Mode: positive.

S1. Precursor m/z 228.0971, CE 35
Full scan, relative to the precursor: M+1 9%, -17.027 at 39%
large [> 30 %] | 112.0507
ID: [M+H]+ of C9H13N3O4, probably Deoxycytidine, N=c1ccn(C2CC(O)C(CO)O2)c(O)n1. RT = 4.8 min.
Assigned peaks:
  112.0507 C4H6N3O+
Ranked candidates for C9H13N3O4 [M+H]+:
  Deoxycytidine, N=c1ccn(C2CC(O)C(CO)O2)c(O)n1 0.78
  other 0.22

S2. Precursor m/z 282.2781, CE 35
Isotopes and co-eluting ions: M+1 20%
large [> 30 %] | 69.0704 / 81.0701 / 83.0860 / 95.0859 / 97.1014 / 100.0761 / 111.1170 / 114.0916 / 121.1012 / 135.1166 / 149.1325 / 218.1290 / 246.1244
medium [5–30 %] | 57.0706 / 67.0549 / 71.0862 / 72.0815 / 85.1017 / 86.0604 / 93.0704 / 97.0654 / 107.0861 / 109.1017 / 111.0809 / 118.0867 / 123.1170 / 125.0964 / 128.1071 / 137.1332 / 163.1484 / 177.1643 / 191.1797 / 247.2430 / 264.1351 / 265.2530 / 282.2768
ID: Ion C18H36NO+, likely [M+H]+ of C18H35NO; structure open. Likely class: Fatty Acyls. RT = 4.8 min.
Assigned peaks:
  57.0706 C4H9+
  67.0549 C5H7+
  69.0704 C5H9+
  71.0862 C5H11+
  72.0815 C4H10N+
  81.0701 C6H9+
  83.0860 C6H11+
  85.1017 C6H13+
  86.0604 C4H8NO+
  93.0704 C7H9+
  95.0859 C7H11+
  97.0654 C6H9O+
  97.1014 C7H13+
  100.0761 C5H10NO+
  107.0861 C8H11+
  109.1017 C8H13+
  111.0809 C7H11O+
  111.1170 C8H15+
  114.0916 C6H12NO+
  121.1012 C9H13+
  123.1170 C9H15+
  125.0964 C8H13O+
  128.1071 C7H14NO+
  135.1166 C10H15+
  137.1332 C10H17+
  149.1325 C11H17+
  247.2430 C18H31+ loss of H2O + NH3
  265.2530 C18H33O+ loss of NH3
  282.2768 C18H36NO+ (precursor)

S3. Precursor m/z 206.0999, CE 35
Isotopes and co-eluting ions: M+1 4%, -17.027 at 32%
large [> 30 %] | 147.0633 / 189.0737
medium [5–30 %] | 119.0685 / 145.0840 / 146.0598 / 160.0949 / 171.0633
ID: Ion formula C11H13N2O2+; adduct and structure open. The selected precursor is its M+1 isotope peak. RT = 5.2 min

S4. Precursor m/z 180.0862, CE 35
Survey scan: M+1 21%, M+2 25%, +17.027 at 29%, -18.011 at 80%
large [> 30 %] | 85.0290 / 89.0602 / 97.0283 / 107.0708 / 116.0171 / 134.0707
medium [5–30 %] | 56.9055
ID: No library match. No formula scored well. Low-mass fragments fit 134.0707 C7H8N3+, 107.0708 C4H11O3+, 89.0602 C4H9O2+. RT = 5.3 min

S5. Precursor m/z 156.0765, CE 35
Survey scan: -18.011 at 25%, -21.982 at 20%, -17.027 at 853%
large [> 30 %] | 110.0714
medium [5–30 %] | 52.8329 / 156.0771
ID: [M+H]+ of C6H9N3O2, probably histidine, NC(Cc1c[nH]cn1)C(=O)O. Likely class: Carboxylic acids and derivatives. A better scan would help confirm this. RT = 5.4 min.
Assigned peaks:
  110.0714 C5H8N3+ histidine immonium
  156.0771 C6H10N3O2+ (precursor)
Ranked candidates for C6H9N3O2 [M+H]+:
  histidine, NC(Cc1c[nH]cn1)C(=O)O 0.86
  other 0.14

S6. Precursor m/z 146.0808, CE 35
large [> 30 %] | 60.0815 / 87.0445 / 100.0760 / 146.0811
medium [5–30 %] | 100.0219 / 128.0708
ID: Ion C6H12NO3+, likely [M+H]+ of C6H11NO3; structure open. The spectrum may be mixed. RT = 6.2 min.
Assigned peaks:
  60.0815 C3H10N+ loss of C3H2O3
  87.0445 C4H7O2+ loss of C2H5NO
  100.0760 C5H10NO+ loss of CH2O2
  128.0708 C6H10NO2+ loss of H2O
  146.0811 C6H12NO3+ (precursor)

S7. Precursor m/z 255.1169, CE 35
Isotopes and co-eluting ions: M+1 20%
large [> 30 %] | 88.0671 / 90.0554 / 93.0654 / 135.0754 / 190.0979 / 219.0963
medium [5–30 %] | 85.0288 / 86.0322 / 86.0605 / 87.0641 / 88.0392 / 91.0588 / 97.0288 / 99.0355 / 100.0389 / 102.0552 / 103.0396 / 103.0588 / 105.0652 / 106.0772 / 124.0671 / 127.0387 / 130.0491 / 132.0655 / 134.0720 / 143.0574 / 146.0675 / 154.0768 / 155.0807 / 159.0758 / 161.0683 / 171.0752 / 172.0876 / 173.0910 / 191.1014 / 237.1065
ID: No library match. No formula scored well. Precursor loses H2O to 237.1065, 2 H2O to 219.0963, CH2O2 + H2O to 191.1014, C6H10O5 to 93.0654. Low-mass fragments fit 132.0655 C5H10NO3+, 105.0652 C3H9N2O2+, 102.0552 C4H8NO2+, 100.0389 C4H6NO2+, 90.0554 C3H8NO2+, 88.0392 C3H6NO2+, 86.0605 C4H8NO+, 85.0288 C4H5O2+. RT = 6.8 min

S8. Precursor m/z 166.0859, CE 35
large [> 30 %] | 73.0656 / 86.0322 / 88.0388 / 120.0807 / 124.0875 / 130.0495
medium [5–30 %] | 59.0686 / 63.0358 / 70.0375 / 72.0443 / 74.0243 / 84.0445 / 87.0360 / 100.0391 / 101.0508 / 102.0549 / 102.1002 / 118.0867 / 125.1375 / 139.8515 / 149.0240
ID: Ion C9H12NO2+, likely [M+H]+ of C9H11NO2; structure open. The spectrum may be mixed. RT = 6.9 min.
Assigned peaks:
  72.0443 C3H6NO+ loss of C6H6O
  73.0656 C4H9O+ loss of C5H3NO
  74.0243 C2H4NO2+ loss of C7H8
  84.0445 C4H6NO+ loss of C5H6O
  88.0388 C3H6NO2+ loss of C6H6
  100.0391 C4H6NO2+ loss of C5H6
  102.0549 C4H8NO2+ loss of C5H4
  120.0807 C8H10N+ loss of CH2O2
Ranked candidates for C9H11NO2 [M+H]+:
  Phenylalanine, NC(Cc1ccccc1)C(=O)O 0.27
  other 0.73

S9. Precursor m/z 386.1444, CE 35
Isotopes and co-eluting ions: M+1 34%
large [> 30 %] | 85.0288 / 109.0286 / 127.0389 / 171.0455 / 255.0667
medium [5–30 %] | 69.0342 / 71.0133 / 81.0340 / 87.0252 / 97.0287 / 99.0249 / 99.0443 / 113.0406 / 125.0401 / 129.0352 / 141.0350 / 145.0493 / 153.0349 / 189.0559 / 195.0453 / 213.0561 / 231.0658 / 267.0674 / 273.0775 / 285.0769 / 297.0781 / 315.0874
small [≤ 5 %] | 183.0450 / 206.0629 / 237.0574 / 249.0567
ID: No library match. No formula scored well. Low-mass fragments fit 85.0288 C4H5O2+, 71.0133 C3H3O2+, 69.0342 C4H5O+. RT = 7.4 min

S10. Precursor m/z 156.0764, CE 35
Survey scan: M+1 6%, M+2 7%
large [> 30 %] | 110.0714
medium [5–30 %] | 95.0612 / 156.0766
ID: [M+H]+ of C6H9N3O2, probably histidine, NC(Cc1c[nH]cn1)C(=O)O. Likely class: Carboxylic acids and derivatives. RT = 8.9 min.
Assigned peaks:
  95.0612 C5H7N2+ loss of CH3NO2
  110.0714 C5H8N3+ histidine immonium
  156.0766 C6H10N3O2+ (precursor)
Ranked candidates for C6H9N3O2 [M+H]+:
  histidine, NC(Cc1c[nH]cn1)C(=O)O 0.90
  other 0.10

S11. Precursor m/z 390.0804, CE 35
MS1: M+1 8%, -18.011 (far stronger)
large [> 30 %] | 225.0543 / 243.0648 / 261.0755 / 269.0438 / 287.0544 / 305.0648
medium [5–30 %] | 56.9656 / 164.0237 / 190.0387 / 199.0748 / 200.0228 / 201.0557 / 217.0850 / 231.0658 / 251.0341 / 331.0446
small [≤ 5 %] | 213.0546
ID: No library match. No formula scored well. RT = 9.2 min

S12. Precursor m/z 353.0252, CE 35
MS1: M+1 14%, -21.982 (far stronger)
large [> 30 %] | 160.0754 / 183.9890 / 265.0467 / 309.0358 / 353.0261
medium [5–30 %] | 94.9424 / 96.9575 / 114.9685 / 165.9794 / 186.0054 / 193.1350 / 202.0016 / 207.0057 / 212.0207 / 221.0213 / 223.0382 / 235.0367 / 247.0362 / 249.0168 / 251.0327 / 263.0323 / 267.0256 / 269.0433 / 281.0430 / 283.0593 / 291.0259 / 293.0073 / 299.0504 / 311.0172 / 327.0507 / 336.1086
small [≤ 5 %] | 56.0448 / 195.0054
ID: Likely metal adduct ion. RT = 9.4 min

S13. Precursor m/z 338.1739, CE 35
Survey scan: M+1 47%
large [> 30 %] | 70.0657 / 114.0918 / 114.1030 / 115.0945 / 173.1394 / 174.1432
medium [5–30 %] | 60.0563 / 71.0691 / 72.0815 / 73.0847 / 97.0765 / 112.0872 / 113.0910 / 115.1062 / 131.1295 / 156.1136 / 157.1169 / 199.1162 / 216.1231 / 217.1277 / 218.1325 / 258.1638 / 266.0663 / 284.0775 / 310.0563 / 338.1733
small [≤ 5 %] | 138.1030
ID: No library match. No formula scored well. Low-mass fragments fit 131.1295 C5H15N4+, 97.0765 C5H9N2+, 72.0815 C4H10N+, 70.0657 C4H8N+. RT = 9.4 min

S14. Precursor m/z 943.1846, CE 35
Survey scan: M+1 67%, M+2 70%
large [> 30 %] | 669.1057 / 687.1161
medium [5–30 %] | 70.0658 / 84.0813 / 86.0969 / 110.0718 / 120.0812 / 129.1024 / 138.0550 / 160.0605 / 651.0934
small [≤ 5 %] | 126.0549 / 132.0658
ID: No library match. No formula scored well. Low-mass fragments fit 120.0812 C8H10N+, 86.0969 C5H12N+, 84.0813 C5H10N+, 70.0658 C4H8N+. RT = 9.7 min

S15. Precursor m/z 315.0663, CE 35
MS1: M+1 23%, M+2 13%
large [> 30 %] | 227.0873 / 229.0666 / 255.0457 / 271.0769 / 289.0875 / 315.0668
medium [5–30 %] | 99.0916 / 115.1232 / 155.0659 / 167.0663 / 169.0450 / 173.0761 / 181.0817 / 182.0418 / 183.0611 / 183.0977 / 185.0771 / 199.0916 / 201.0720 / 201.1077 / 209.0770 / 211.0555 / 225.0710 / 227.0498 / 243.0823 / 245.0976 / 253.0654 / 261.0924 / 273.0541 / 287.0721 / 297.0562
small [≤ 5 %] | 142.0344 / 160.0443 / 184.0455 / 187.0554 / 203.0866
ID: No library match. No formula scored well. Precursor loses CO to 287.0721, CO2 to 271.0769, C2H4O2 to 255.0457, C3H2O3 to 229.0666. Low-mass fragments fit 99.0916 C5H11N2+. RT = 9.8 min

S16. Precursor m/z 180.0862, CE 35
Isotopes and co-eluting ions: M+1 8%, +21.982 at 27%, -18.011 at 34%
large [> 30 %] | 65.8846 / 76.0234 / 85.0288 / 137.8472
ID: Ion formula probably C6H14NO5+. Much of the strong signal is not assigned to this ion. RT = 12.3 min

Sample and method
Sample origin: Mus musculus
Mass spectrometer: Thermo Q Exactive Orbitrap
This injection: time: embryonic day 10; material: maternal serum; treatment: 13C-glucose infusion of dam for 3 hours; health: diabetic pregnancy (hyperglycemic); genotype: Akita diabetic dam; chromatography: HILIC; SeQuant ZIC-HILIC (150 x 2.1mm,5um)
Study: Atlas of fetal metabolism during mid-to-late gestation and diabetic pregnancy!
